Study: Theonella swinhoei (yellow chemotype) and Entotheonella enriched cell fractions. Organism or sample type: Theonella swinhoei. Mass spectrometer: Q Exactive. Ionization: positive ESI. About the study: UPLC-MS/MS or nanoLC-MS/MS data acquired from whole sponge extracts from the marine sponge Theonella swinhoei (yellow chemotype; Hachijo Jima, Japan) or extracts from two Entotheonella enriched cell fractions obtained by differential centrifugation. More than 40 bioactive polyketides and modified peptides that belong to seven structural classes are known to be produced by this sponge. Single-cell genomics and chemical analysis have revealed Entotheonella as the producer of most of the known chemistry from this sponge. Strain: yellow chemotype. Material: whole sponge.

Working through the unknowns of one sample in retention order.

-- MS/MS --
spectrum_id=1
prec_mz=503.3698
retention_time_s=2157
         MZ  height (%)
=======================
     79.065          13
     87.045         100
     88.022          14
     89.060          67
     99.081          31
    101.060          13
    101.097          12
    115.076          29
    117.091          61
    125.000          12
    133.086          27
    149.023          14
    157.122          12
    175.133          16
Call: By mass alone: 117.091 C6H13O2+, 115.076 C6H11O2+, 101.097 C6H13O+, 101.060 C5H9O2+, 99.081 C6H11O+, 89.060 C4H9O2+, 87.045 C4H7O2+. Often a marker: 89.060 (polyethylene glycol unit); isomers are possible. Formula: undetermined. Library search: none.

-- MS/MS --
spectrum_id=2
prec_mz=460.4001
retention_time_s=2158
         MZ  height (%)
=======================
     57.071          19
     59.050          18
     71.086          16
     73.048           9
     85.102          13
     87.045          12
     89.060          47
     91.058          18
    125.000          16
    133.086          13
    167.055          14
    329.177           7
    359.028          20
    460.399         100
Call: By mass alone: 89.060 C4H9O2+, 87.045 C4H7O2+, 85.102 C6H13+, 71.086 C5H11+, 59.050 C3H7O+. Often a marker: 89.060 (polyethylene glycol unit); isomers are possible. Formula: undetermined. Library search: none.

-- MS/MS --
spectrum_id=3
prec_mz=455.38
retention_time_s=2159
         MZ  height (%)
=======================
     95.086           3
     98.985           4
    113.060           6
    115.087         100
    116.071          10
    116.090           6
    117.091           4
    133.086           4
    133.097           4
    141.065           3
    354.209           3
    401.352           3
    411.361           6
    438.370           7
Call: By mass alone: 116.071 C5H10NO2+, 115.087 C5H11N2O+, 113.060 C6H9O2+. Formula: undetermined. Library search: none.

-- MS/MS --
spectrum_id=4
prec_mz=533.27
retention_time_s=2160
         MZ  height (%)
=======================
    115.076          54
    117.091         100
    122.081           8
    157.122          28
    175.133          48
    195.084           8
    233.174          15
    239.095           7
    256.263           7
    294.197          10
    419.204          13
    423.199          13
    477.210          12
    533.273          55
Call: By mass alone: 122.081 C4H12NO3+, 117.091 C6H13O2+, 115.076 C6H11O2+. Formula: undetermined. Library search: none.

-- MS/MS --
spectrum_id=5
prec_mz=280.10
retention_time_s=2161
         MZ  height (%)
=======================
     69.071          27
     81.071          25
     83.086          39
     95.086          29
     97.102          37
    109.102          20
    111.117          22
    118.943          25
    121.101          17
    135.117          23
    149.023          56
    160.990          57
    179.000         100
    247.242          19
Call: By mass alone: 135.117 C10H15+, 121.101 C9H13+, 111.117 C8H15+, 109.102 C8H13+, 97.102 C7H13+, 95.086 C7H11+, 83.086 C6H11+, 81.071 C6H9+, 69.071 C5H9+. Formula: undetermined. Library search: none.

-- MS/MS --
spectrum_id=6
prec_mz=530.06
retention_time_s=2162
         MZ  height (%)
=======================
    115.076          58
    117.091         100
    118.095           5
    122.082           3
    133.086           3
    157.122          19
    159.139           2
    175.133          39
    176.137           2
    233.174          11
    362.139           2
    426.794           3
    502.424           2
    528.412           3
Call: By mass alone: 117.091 C6H13O2+, 115.076 C6H11O2+. Formula: undetermined. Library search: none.

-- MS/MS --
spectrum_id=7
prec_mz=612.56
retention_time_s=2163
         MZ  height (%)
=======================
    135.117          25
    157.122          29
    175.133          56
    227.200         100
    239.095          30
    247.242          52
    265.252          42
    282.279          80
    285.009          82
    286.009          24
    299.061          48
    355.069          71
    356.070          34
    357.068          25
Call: Formula: undetermined. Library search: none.

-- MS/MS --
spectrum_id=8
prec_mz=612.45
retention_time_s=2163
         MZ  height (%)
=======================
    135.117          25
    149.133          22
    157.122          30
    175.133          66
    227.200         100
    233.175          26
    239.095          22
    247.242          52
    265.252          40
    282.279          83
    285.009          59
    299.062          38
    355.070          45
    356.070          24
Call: Formula: undetermined. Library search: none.

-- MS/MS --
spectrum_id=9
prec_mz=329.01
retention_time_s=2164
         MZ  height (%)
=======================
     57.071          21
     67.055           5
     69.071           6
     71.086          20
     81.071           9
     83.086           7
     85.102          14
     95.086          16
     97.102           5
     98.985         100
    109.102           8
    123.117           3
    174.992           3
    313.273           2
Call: By mass alone: 109.102 C8H13+, 95.086 C7H11+, 85.102 C6H13+, 83.086 C6H11+, 81.071 C6H9+, 71.086 C5H11+, 69.071 C5H9+. Formula: undetermined. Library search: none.

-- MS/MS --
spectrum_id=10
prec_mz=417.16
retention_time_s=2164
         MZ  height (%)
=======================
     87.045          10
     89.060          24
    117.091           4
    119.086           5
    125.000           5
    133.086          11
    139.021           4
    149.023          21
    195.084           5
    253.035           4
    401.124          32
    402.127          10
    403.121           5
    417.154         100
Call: By mass alone: 119.086 C9H11+, 117.091 C6H13O2+, 89.060 C4H9O2+, 87.045 C4H7O2+. Often a marker: 89.060 (polyethylene glycol unit); isomers are possible. Formula: undetermined. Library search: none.

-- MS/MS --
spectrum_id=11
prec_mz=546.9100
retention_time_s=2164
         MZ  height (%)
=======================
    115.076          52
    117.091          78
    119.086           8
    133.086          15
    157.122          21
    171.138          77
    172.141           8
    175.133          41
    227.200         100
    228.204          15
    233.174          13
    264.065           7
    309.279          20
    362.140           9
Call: By mass alone: 119.086 C9H11+, 117.091 C6H13O2+, 115.076 C6H11O2+. Formula: undetermined. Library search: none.

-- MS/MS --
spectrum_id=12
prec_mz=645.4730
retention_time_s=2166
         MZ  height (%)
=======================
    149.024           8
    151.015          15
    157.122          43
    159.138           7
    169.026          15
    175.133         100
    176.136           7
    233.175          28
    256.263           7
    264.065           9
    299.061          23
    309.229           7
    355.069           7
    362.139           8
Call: By mass alone: 169.026 C6H5N2O4+, 159.138 C9H19O2+. Formula: undetermined. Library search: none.

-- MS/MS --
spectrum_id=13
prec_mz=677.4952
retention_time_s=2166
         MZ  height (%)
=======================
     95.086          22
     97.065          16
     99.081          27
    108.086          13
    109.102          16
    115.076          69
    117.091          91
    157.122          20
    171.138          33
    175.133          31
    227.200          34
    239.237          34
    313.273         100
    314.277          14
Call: By mass alone: 117.091 C6H13O2+, 115.076 C6H11O2+, 109.102 C8H13+, 99.081 C6H11O+, 97.065 C6H9O+, 95.086 C7H11+. Formula: undetermined. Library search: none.

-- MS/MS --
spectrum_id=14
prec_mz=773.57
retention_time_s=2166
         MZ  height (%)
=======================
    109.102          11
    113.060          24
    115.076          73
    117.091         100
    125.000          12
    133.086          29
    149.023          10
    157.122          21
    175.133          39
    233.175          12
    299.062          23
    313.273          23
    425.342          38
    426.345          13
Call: By mass alone: 117.091 C6H13O2+, 115.076 C6H11O2+, 113.060 C6H9O2+, 109.102 C8H13+. Formula: undetermined. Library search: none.

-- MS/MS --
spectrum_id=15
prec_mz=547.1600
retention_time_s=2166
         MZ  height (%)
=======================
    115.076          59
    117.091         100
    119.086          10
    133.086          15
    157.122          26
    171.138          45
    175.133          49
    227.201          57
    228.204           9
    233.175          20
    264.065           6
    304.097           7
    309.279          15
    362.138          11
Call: By mass alone: 119.086 C9H11+, 117.091 C6H13O2+, 115.076 C6H11O2+. Formula: undetermined. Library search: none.

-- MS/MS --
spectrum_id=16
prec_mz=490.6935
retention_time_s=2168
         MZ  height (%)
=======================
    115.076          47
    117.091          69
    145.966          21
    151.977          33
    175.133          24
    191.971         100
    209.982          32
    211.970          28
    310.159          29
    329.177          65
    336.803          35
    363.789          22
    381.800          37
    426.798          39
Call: By mass alone: 117.091 C6H13O2+, 115.076 C6H11O2+. Formula: undetermined. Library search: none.

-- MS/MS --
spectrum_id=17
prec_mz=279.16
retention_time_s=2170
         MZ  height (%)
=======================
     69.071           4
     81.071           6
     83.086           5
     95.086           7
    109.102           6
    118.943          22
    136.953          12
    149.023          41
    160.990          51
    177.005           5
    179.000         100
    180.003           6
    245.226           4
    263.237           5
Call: By mass alone: 109.102 C8H13+, 95.086 C7H11+, 83.086 C6H11+, 81.071 C6H9+. Formula: undetermined. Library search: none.

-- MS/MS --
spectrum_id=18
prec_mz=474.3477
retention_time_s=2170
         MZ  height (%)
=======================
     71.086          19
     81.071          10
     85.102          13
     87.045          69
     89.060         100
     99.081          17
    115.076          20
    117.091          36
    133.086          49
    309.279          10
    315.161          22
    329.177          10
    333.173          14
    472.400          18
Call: By mass alone: 117.091 C6H13O2+, 115.076 C6H11O2+, 99.081 C6H11O+, 89.060 C4H9O2+, 87.045 C4H7O2+, 85.102 C6H13+, 81.071 C6H9+, 71.086 C5H11+. Often a marker: 89.060 (polyethylene glycol unit); isomers are possible. Formula: undetermined. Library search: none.

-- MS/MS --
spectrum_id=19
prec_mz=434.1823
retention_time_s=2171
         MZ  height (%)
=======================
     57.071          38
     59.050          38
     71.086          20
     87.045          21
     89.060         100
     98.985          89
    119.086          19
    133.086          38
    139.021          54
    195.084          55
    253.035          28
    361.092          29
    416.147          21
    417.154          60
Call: By mass alone: 119.086 C9H11+, 89.060 C4H9O2+, 87.045 C4H7O2+, 71.086 C5H11+, 59.050 C3H7O+. Often a marker: 89.060 (polyethylene glycol unit); isomers are possible. Formula: undetermined. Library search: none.

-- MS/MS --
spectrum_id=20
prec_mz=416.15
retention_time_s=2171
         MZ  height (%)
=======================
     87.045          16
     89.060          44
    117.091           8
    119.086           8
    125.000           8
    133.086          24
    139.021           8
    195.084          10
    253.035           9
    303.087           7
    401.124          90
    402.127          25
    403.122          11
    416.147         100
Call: By mass alone: 119.086 C9H11+, 117.091 C6H13O2+, 89.060 C4H9O2+, 87.045 C4H7O2+. Often a marker: 89.060 (polyethylene glycol unit); isomers are possible. Formula: undetermined. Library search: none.

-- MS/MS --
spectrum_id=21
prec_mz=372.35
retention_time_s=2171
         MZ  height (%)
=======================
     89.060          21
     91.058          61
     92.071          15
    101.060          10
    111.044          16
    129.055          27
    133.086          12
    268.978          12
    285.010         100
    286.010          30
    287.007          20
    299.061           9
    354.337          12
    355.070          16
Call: By mass alone: 129.055 C6H9O3+, 111.044 C6H7O2+, 101.060 C5H9O2+, 92.071 C3H10NO2+, 89.060 C4H9O2+. Often a marker: 89.060 (polyethylene glycol unit); isomers are possible. Formula: undetermined. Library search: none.

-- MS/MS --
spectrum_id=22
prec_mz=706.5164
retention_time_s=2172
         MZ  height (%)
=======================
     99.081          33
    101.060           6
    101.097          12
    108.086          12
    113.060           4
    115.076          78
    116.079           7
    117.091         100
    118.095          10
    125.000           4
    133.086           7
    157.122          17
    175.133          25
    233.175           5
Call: By mass alone: 117.091 C6H13O2+, 115.076 C6H11O2+, 101.097 C6H13O+, 101.060 C5H9O2+, 99.081 C6H11O+. Formula: undetermined. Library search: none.

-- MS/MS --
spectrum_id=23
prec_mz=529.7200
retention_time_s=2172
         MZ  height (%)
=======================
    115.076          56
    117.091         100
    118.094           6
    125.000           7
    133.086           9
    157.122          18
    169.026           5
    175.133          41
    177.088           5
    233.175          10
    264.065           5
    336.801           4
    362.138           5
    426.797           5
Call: By mass alone: 117.091 C6H13O2+, 115.076 C6H11O2+. Formula: undetermined. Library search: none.

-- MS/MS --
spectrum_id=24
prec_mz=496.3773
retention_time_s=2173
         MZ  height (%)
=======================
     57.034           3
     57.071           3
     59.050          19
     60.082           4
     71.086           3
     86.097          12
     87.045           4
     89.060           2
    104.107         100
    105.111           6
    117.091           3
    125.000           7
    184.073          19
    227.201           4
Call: By mass alone: 104.107 C5H14NO+, 86.097 C5H12N+, 59.050 C3H7O+. Often a marker: 104.107 (choline); isomers are possible. Formula: undetermined. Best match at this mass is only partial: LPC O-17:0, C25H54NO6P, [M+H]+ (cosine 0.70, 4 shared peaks).

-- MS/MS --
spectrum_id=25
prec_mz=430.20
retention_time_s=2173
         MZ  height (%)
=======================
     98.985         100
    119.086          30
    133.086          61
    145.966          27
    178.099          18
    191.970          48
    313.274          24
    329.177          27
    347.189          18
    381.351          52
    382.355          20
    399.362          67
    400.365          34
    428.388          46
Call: By mass alone: 119.086 C9H11+. Formula: undetermined. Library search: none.

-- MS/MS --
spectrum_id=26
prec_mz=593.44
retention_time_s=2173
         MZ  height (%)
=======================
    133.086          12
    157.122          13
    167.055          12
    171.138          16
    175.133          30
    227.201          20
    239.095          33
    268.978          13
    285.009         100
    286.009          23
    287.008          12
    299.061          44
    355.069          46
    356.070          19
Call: Likely siloxane background ion. Estimated probability 0.95.

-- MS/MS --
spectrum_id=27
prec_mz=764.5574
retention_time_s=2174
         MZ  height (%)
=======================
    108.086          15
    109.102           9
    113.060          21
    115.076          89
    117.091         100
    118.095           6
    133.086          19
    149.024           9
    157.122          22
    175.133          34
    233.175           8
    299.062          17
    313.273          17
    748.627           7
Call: By mass alone: 117.091 C6H13O2+, 115.076 C6H11O2+, 113.060 C6H9O2+, 109.102 C8H13+. Formula: undetermined. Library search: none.

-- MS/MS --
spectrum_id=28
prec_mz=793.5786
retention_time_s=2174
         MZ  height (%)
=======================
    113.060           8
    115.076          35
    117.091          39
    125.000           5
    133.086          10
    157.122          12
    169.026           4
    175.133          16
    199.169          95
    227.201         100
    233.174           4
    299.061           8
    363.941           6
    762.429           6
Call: By mass alone: 117.091 C6H13O2+, 115.076 C6H11O2+, 113.060 C6H9O2+. Formula: undetermined. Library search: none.

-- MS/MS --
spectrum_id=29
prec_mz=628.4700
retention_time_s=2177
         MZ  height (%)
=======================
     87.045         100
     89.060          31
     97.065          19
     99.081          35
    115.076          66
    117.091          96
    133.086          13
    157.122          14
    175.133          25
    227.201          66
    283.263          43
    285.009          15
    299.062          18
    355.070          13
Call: By mass alone: 117.091 C6H13O2+, 115.076 C6H11O2+, 99.081 C6H11O+, 97.065 C6H9O+, 89.060 C4H9O2+, 87.045 C4H7O2+. Often a marker: 89.060 (polyethylene glycol unit); isomers are possible. Formula: undetermined. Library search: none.
